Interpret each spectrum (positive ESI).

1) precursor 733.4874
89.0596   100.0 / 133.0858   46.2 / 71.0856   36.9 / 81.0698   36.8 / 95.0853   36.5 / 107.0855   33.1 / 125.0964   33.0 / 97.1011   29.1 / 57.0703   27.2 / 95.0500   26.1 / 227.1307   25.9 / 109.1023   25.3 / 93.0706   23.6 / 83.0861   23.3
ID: Best ion formula, uncertain: C42H69O10+. RT = 5.7 min.
Peaks: m/z 57.0703 C4H9+; m/z 71.0856 C5H11+; m/z 81.0698 C6H9+; m/z 83.0861 C6H11+; m/z 93.0706 C7H9+; m/z 95.0500 C6H7O+; m/z 95.0853 C7H11+; m/z 97.1011 C7H13+; m/z 107.0855 C8H11+; m/z 109.1023 C8H13+

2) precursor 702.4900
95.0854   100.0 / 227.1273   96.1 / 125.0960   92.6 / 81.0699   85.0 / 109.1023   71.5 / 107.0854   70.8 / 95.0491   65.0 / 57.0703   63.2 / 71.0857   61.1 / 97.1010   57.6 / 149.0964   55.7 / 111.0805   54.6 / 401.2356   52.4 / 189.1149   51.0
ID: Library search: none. No formula scored well. Fragments with one fitting formula: 109.1023 C8H13+, 107.0854 C8H11+, 97.1010 C7H13+, 81.0699 C6H9+, 71.0857 C5H11+, 57.0703 C4H9+. RT = 5.7 min

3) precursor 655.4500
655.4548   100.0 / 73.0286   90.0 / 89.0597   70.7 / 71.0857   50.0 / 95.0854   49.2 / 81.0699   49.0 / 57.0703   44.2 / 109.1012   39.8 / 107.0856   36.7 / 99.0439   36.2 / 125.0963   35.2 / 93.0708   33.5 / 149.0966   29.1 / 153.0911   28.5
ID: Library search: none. No formula scored well. Fragments with one fitting formula: 109.1012 C8H13+, 107.0856 C8H11+, 95.0854 C7H11+, 93.0708 C7H9+, 89.0597 C4H9O2+, 81.0699 C6H9+, 73.0286 C3H5O2+, 71.0857 C5H11+, 57.0703 C4H9+. Commonly read as 89.0597 (polyethylene glycol unit), though other structures fit. RT = 5.7 min

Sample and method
Source: Homo sapiens
Instrument: Q Exactive
Study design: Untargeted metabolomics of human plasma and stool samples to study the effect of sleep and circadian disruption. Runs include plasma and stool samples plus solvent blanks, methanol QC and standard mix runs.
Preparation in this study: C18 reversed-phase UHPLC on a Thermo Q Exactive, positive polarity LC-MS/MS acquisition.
Method: C18 RP-UHPLC, positive mode, Q Exactive
Material: feces
Dataset: ONR HumanStudy
Tags: Sleep
